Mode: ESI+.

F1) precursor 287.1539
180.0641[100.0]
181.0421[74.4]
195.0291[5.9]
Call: Ion formula probably C20H19N2+. A better scan would help confirm this. Some main peaks are unassigned, so the spectrum may be mixed. It comes off at 903 s.

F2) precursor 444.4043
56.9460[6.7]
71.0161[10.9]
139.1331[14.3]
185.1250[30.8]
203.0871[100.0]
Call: Ion formula C26H54NO4+; adduct and structure open. A better scan would help confirm this. It comes off at 903 s.

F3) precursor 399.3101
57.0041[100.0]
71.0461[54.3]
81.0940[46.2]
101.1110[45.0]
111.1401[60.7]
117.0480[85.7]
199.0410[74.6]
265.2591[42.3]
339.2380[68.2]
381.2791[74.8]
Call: Ion formula C23H43O5+; adduct and structure open. A better scan would help confirm this. Some main peaks are unassigned, so the spectrum may be mixed. It comes off at 903 s.

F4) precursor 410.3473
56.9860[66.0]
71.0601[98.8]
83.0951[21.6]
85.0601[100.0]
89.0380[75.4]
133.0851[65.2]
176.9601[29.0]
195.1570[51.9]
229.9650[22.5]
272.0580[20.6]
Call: Ion formula C21H48NO6+; adduct and structure open. A better scan would help confirm this. Some main peaks are unassigned, so the spectrum may be mixed. It comes off at 903 s.

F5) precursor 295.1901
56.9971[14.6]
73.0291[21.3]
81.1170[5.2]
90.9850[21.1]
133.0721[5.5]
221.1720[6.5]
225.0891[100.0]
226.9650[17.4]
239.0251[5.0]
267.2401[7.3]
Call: Reads as siloxane background ion. A better scan would help confirm this. (p = 0.93). It comes off at 903 s.

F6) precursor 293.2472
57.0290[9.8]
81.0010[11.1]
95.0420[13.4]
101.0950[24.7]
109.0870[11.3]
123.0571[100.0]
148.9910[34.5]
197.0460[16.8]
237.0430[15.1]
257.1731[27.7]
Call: Ion formula C19H33O2+; adduct and structure open. A better scan would help confirm this. Some main peaks are unassigned, so the spectrum may be mixed. It comes off at 904 s.

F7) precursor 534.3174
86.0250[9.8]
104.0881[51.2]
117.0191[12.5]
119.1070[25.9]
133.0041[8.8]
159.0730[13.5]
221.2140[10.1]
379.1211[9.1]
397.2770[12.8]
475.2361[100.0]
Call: Ion formula probably C24H50NNaO8P+. A better scan would help confirm this. It comes off at 904 s.

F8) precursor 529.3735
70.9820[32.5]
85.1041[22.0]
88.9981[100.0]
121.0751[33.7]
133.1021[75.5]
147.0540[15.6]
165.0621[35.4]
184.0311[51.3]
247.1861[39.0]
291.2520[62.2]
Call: Ion formula C29H53O8+; adduct and structure open. A better scan would help confirm this. It comes off at 904 s.

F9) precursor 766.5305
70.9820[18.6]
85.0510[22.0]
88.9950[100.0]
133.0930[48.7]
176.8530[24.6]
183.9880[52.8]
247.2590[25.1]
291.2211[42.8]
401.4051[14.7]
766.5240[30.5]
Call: Ion formula probably C39H76NO13+. A better scan would help confirm this. It comes off at 904 s.

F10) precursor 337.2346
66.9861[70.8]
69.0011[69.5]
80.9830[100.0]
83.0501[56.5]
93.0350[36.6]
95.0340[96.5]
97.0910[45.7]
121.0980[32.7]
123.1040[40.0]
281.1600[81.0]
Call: Ion formula probably C18H34NaO4+. Another ion of the same compound would help confirm this. It comes off at 904 s.

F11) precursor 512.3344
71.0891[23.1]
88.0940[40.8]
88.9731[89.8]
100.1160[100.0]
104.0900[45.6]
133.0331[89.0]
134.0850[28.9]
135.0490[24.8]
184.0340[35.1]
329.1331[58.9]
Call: Ion formula probably C24H51NO8P+. A better scan would help confirm this. Some main peaks are unassigned, so the spectrum may be mixed. It comes off at 904 s.

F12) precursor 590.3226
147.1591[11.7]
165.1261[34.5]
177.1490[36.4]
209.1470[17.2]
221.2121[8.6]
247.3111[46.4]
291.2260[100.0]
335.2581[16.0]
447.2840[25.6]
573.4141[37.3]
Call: Ion formula probably C30H50NNaO7P+. Another ion of the same compound would help confirm this. It comes off at 904 s.

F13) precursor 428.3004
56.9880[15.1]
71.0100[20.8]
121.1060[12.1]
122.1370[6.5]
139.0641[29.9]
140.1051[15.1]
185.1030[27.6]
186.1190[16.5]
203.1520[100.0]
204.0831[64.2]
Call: Ion formula probably C23H42NO6+. A better scan would help confirm this. It comes off at 904 s.

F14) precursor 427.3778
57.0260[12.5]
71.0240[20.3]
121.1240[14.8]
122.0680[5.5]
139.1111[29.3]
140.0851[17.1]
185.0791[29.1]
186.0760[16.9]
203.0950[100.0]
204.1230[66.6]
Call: Ion formula probably C26H51O4+. A better scan would help confirm this. Some main peaks are unassigned, so the spectrum may be mixed. It comes off at 904 s.

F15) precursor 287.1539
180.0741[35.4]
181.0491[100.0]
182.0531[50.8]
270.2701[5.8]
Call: Ion formula probably C20H19N2+. A better scan would help confirm this. Some main peaks are unassigned, so the spectrum may be mixed. It comes off at 904 s.

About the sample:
Sample origin: Homo sapiens
Acquired on: Orbitrap Eclipse
Material: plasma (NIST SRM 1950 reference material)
Method: MS/MS in quadrupole linear ion trap
Data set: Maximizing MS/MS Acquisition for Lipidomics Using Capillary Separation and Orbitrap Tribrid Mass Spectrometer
